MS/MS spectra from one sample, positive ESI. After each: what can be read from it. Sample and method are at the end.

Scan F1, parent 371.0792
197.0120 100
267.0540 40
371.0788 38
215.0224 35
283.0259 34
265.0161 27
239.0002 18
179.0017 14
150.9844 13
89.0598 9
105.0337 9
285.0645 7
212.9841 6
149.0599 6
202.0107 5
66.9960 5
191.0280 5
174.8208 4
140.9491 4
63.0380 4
Candidate ion formulas, none certain: C16H19O8S+ 0.66. Top candidate: [M+H]+ of C16H18O8S. Assuming C16H19O8S+: assigned ions: 283.0259 C12H11O6S+, 267.0540 C9H15O7S+, 265.0161 C12H9O5S+, 239.0002 C10H7O5S+, 215.0224 C5H11O7S+, 197.0120 C5H9O6S+, 179.0017 C5H7O5S+, 149.0599 C9H9O2+, 140.9491 CHO6S+, 105.0337 C7H5O+, 89.0598 C4H9O2+. tR 209 s.

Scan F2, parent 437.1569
437.1551 100 C23H26NaO7+ (precursor)
89.0597 23 C4H9O2+
57.0703 17 C4H9+
81.0701 15 C6H9+
109.1010 14 C8H13+
67.0546 13 C5H7+
71.0858 13 C5H11+
85.1013 11 C6H13+
95.0854 11 C7H11+
154.0860 11
107.0855 10 C8H11+
69.0701 10 C5H9+
83.0854 9 C6H11+
121.1014 9 C9H13+
93.0699 8 C7H9+
97.1012 7 C7H13+
55.0547 7 C4H7+
145.1007 7 C11H13+
180.9900 7
133.0855 7 C6H13O3+
159.1157 7
97.0651 6 C6H9O+
119.0856 6 C9H11+
316.0222 5
C23H26NaO7+; most likely C23H26O7 as [M+Na]+. No structure assigned. tR 382 s.

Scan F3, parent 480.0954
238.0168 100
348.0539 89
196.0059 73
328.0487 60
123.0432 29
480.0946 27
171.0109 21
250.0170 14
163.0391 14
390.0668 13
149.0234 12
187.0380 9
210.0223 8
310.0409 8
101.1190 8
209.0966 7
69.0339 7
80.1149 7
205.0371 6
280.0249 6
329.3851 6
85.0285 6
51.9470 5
Mass differences fit C5H8O4 to 348.0539. By mass alone: 85.0285 C4H5O2+, 69.0339 C4H5O+. tR 156 s.

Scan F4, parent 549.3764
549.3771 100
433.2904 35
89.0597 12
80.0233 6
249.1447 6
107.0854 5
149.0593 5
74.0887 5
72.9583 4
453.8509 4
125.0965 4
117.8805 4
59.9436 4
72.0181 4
By mass alone: 125.0965 C8H13O+, 107.0854 C8H11+, 89.0597 C4H9O2+. tR 321 s.

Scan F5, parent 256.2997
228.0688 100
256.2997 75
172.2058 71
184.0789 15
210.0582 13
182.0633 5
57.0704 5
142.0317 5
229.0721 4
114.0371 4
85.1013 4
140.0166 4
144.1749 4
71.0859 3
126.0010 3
Ion formula probably C17H38N+. tR 348 s.

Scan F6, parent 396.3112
396.3106 100 C23H42NO4+ (precursor)
96.0443 99 C5H6NO+
69.0700 5 C5H9+
83.0856 5 C6H11+
55.0547 4 C4H7+
95.0854 4 C7H11+
97.1011 4 C7H13+
57.0339 3
81.0699 3
Ion formula probably C23H42NO4+. tR 370 s.

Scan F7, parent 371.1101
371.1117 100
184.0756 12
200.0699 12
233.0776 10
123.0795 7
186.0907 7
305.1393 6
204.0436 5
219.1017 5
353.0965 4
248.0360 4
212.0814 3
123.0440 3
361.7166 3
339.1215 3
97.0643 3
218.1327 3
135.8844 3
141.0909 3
By mass alone: 141.0909 C8H13O2+, 123.0440 C7H7O2+, 97.0643 C6H9O+. tR 227 s.

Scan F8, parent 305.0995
305.0982 100 C14H18NaO6+ (precursor)
95.0853 27 C7H11+
93.0697 24 C7H9+
107.0854 22 C8H11+
95.0490 21 C6H7O+
81.0699 20 C6H9+
130.9794 20
287.1997 20
119.0857 19 C9H11+
161.0963 18 C11H13O+
145.1004 17 C11H13+
121.1005 17 C9H13+
135.0802 16 C9H11O+
133.1009 15 C10H13+
109.1012 15 C8H13+
109.0647 15 C7H9O+
69.0703 15 C5H9+
57.0705 15 C4H9+
131.9828 15
163.1113 15 C11H15O+
287.1645 14
149.0953 14 C10H13O+
125.0960 12 C8H13O+
83.0493 12 C5H7O+
207.1003 11
105.0697 11 C8H9+
123.0799 11 C8H11O+
99.0802 10 C6H11O+
97.0648 10 C6H9O+
55.0546 10 C4H7+
83.0858 10 C6H11+
151.1117 10 C10H15O+
145.9909 10
147.1168 10 C11H15+
219.1370 10
189.1279 9
Ion formula probably C14H18NaO6+. tR 308 s.
Ranked candidates for C14H18O6 [M+Na]+: 0.19 diethyl 2,5-dioxobicyclo[2.2.2]octane-1,4-dicarboxylate, CCOC(=O)C12CCC(C(=O)OCC)(CC1=O)C(=O)C2; 0.81 not listed

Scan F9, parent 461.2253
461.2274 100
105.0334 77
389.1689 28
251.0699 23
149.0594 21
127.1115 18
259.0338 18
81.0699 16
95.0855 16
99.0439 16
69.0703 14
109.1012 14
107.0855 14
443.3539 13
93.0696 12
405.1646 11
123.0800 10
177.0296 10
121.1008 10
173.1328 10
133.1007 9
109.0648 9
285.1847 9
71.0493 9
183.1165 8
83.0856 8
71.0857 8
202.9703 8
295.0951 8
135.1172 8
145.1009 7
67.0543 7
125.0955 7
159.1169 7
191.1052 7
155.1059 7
By mass alone: 173.1328 C13H17+, 159.1169 C12H15+, 145.1009 C11H13+, 135.1172 C10H15+, 133.1007 C10H13+, 127.1115 C8H15O+, 123.0800 C8H11O+, 121.1008 C9H13+, 109.1012 C8H13+, 109.0648 C7H9O+, 107.0855 C8H11+, 99.0439 C5H7O2+, 95.0855 C7H11+, 93.0696 C7H9+, 83.0856 C6H11+, 81.0699 C6H9+, 71.0857 C5H11+, 71.0493 C4H7O+, 69.0703 C5H9+, 67.0543 C5H7+. tR 358 s.

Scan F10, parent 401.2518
97.1012 100 C7H13+
125.0960 92 C8H13O+
139.1115 79 C9H15O+
121.1010 69 C9H13+
203.1278 68 C10H19O4+
69.0701 67 C5H9+
83.0856 59 C6H11+
81.0699 52 C6H9+
55.0547 47 C4H7+
401.2465 44
79.0544 39 C6H7+
107.0855 38 C8H11+
93.0699 37 C7H9+
95.0855 26 C7H11+
189.1114 26 C9H17O4+
67.0546 24 C5H7+
97.0646 16 C6H9O+
143.1072 15 C8H15O2+
185.1170 14 C10H17O3+
199.1327 14 C11H19O3+
175.0966 13 C8H15O4+
83.0493 13 C5H7O+
149.0965 13 C10H13O+
147.1164 12 C11H15+
111.1168 12 C8H15+
109.1014 12 C8H13+
133.1010 12 C10H13+
119.0856 11 C9H11+
111.0800 11 C7H11O+
139.0756 9 C8H11O2+
99.0440 9 C5H7O2+
91.0543 9 C7H7+
241.1440 9 C13H21O4+
145.1012 9 C11H13+
227.1286 9 C12H19O4+
189.1264 8 C13H17O+
C21H37O7+; most likely C21H36O7 as [M+H]+. No structure assigned. A better scan would help confirm this. tR 284 s.

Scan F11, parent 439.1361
439.1363 100 C22H24NaO8+ (precursor)
163.0751 68 C10H11O2+
233.0780 33 C11H14NaO4+
105.0335 32 C7H5O+
125.0959 24 C8H13O+
81.0700 23 C6H9+
97.1009 22 C7H13+
189.1128 19 C9H17O4+
93.0698 18 C7H9+
107.0856 17 C8H11+
67.0545 14 C5H7+
83.0858 13 C6H11+
381.0946 11 C19H18NaO7+ (loss of C3H6O)
227.1279 9 C12H19O4+
95.0855 9 C7H11+
79.0543 8 C6H7+
109.1011 8 C8H13+
121.1012 8 C9H13+
55.0547 8 C4H7+
69.0702 8 C5H9+
149.1324 8 C11H17+
133.1014 8 C10H13+
71.0494 7 C4H7O+
159.1170 6 C12H15+
195.1372 6 C12H19O2+
131.0858 6 C10H11+
123.1168 5 C9H15+
135.1169 5 C10H15+
109.0649 5 C7H9O+
135.0803 5 C9H11O+
105.0702 4 C8H9+
162.9044 4
176.8514 4
C22H24NaO8+; most likely C22H24O8 as [M+Na]+. No structure assigned. tR 310 s.

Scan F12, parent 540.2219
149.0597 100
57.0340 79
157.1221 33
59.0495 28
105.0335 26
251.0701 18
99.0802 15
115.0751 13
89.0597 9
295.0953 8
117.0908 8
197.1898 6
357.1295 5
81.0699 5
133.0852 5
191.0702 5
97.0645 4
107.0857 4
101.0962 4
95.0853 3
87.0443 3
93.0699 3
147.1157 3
Candidate ion formulas, none certain: C29H34NO9+ 0.64. Assuming C29H34NO9+: main product ions: 295.0953 C18H15O4+, 251.0701 C16H11O3+, 197.1898 C13H25O+, 191.0702 C11H11O3+, 157.1221 C9H17O2+, 149.0597 C9H9O2+, 133.0852 C6H13O3+, 117.0908 C6H13O2+, 115.0751 C6H11O2+, 105.0335 C7H5O+, 99.0802 C6H11O+, 97.0645 C6H9O+, 89.0597 C4H9O2+, 81.0699 C6H9+, 59.0495 C3H7O+, 57.0340 C3H5O+. tR 358 s.

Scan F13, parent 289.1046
289.1045 100 C14H18NaO5+ (precursor)
243.1741 16
135.0803 13 C9H11O+
177.0907 11 C11H13O2+
145.1009 10 C11H13+
79.0544 10 C6H7+
271.1685 8
93.0698 8 C7H9+
109.1013 7 C8H13+
107.0856 6 C8H11+
133.1013 6 C10H13+
71.0857 6 C5H11+
119.0857 6 C9H11+
105.0697 6 C8H9+
95.0855 6 C7H11+
95.0489 6 C6H7O+
159.1179 5
121.1010 5 C9H13+
81.0701 5 C6H9+
161.0958 5 C11H13O+
109.0650 5 C7H9O+
69.0703 5 C5H9+
221.1180 5 C13H17O3+ (loss of CHNaO2)
99.0804 5 C6H11O+
123.0807 4 C8H11O+
121.0642 4 C8H9O+
191.1066 4 C12H15O2+ (loss of C2H3NaO3)
137.0964 4 C9H13O+
147.1163 4 C11H15+
261.1853 4
163.1117 4 C11H15O+
125.0966 4 C8H13O+
179.1068 4 C11H15O2+
175.1120 4 C12H15O+
67.0545 3 C5H7+
55.0183 3 C3H3O+
C14H18NaO5+; most likely C14H18O5 as [M+Na]+. No structure assigned. tR 313 s.

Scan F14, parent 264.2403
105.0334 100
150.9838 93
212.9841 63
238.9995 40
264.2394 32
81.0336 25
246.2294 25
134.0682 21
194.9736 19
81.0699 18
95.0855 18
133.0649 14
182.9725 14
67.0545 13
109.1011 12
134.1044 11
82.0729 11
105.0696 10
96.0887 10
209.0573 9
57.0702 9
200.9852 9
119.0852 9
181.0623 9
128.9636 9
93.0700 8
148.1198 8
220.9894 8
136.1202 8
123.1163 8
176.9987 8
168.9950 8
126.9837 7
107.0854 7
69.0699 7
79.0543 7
Ion formula probably C18H31O+. The selected precursor is its M+1 isotope peak. tR 356 s.

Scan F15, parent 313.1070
105.0335 100 C7H5O+
149.0596 27 C9H9O2+
93.0698 11 C7H9+
95.0856 9 C7H11+
277.2170 8
71.0860 8
81.0699 7 C6H9+
231.2098 7
119.0855 7 C9H11+
57.0704 7 C4H9+
67.0546 7 C5H7+
109.1011 5
133.1010 5 C10H13+
121.1012 4
147.1169 4
95.0491 4
183.1741 4
91.0542 4
83.0857 3
141.1271 3
147.0439 3
295.2270 3
123.1163 3
105.0698 3
69.0702 3
107.0854 3
C18H17O5+; most likely C18H16O5 as [M+H]+. No structure assigned. tR 309 s.

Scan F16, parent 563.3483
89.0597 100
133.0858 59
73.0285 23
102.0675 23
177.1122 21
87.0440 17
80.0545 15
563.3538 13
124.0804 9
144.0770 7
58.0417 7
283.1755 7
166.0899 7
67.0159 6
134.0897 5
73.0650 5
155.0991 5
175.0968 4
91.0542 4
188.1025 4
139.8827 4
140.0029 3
By mass alone: 144.0770 C5H10N3O2+, 133.0858 C6H13O3+, 89.0597 C4H9O2+, 87.0440 C4H7O2+, 73.0650 C4H9O+, 73.0285 C3H5O2+. tR 254 s.

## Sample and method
Instrument: Q Exactive
Run type: blank
Method: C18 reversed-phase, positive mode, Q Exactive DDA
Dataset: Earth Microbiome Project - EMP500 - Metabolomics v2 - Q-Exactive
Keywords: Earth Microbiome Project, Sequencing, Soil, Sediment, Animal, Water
